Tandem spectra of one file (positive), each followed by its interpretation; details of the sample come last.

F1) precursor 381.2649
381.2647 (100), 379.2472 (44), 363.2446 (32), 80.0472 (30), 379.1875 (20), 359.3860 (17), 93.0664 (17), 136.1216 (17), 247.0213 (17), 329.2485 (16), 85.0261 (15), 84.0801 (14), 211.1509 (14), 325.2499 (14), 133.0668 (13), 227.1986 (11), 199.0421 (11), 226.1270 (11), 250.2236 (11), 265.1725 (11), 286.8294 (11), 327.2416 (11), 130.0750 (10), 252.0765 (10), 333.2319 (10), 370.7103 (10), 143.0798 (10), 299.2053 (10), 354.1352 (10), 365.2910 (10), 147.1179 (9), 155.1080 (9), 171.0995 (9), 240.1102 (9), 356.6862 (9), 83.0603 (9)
Small ions: 84.0801 C5H10N+, 83.0603 C4H7N2+. Formula: undetermined. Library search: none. Elutes at 426 s.

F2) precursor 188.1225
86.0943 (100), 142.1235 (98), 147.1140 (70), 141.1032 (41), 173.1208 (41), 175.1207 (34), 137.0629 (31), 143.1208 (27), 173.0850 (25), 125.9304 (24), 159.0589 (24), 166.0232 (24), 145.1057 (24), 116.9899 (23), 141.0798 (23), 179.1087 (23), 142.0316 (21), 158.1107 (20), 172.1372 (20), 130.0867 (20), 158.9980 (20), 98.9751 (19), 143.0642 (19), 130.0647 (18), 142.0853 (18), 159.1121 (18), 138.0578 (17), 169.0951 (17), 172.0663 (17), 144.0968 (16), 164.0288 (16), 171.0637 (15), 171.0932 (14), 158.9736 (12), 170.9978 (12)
Neutral losses: CH2O to 158.1107, C2H7N to 143.0642. Formula: undetermined. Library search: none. Elutes at 47 s.

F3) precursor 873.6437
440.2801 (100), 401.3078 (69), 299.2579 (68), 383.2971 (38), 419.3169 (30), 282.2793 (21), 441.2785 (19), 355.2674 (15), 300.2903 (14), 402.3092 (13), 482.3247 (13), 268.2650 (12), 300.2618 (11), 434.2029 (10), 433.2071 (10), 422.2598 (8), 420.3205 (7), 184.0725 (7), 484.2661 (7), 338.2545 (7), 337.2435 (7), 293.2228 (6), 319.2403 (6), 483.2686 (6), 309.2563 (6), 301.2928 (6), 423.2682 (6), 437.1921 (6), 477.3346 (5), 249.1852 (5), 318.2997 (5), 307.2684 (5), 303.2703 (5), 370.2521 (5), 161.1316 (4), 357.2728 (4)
The ion is C52H89O10+. This scan alone may not settle the call. Elutes at 421 s.

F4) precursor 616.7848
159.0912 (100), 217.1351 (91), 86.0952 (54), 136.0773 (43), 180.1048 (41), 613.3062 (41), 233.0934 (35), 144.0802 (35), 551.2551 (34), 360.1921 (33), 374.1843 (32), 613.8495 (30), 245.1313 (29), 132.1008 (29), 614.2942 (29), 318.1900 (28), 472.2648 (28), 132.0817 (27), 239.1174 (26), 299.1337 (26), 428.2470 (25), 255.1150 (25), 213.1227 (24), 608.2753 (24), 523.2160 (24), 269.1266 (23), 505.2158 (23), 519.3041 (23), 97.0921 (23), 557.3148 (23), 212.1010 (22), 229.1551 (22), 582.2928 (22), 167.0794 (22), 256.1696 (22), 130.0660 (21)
Small ions: 159.0912 C10H11N2+, 144.0802 C10H10N+, 132.0817 C9H10N+, 130.0660 C9H8N+. Formula: undetermined. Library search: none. Elutes at 223 s.

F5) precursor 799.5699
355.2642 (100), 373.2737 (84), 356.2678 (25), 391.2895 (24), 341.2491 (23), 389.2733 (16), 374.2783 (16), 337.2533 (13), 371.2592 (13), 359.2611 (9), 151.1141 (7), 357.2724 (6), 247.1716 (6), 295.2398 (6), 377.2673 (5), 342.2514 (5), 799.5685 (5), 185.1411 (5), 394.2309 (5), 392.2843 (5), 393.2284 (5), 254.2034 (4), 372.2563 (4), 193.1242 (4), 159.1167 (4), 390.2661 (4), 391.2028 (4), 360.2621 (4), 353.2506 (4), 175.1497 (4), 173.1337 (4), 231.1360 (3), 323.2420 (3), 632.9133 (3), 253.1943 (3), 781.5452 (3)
Best ion formula, uncertain: C48H79O9+. This ion alone may not settle the call. (p = 0.76). Elutes at 307 s.
Peak assignments: 799.5685 = C48H79O9+ precursor | 393.2284 = C22H33O6+ | 377.2673 = C23H37O4+ | 373.2737 = C24H37O3+ | 371.2592 = C24H35O3+ | 355.2642 = C24H35O2+ | 341.2491 = C23H33O2+ | 337.2533 = C24H33O+ | 159.1167 = C12H15+

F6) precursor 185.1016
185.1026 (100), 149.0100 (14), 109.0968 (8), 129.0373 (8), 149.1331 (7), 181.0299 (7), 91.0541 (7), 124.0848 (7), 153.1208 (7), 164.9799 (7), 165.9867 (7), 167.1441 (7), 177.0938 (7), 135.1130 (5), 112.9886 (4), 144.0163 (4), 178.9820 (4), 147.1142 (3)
Formula: undetermined. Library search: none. Elutes at 449 s.

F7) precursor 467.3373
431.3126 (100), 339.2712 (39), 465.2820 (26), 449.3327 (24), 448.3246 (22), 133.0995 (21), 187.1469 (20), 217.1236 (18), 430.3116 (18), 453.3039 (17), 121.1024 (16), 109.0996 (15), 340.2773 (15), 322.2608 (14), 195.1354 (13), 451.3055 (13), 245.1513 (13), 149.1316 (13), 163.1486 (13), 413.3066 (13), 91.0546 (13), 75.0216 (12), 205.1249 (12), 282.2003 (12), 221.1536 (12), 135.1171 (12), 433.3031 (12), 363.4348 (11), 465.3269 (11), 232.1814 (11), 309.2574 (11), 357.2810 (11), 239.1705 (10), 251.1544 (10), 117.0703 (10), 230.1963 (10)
Best ion formula, uncertain: C27H47O6+. Elutes at 382 s.

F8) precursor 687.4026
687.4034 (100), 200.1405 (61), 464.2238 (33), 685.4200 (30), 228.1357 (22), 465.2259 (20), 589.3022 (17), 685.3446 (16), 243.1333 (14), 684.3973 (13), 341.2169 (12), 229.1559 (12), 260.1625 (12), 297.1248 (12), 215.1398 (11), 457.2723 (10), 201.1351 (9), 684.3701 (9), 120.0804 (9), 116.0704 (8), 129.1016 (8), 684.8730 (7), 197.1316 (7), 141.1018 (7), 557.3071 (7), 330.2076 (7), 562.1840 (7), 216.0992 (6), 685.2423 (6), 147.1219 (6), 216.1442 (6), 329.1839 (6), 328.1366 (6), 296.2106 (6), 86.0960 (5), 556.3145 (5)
Small ions: 120.0804 C8H10N+, 116.0704 C5H10NO2+, 86.0960 C5H12N+. Formula: undetermined. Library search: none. Elutes at 207 s.

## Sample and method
Sample origin: Mus musculus
Mass spectrometer: maXis
Preparation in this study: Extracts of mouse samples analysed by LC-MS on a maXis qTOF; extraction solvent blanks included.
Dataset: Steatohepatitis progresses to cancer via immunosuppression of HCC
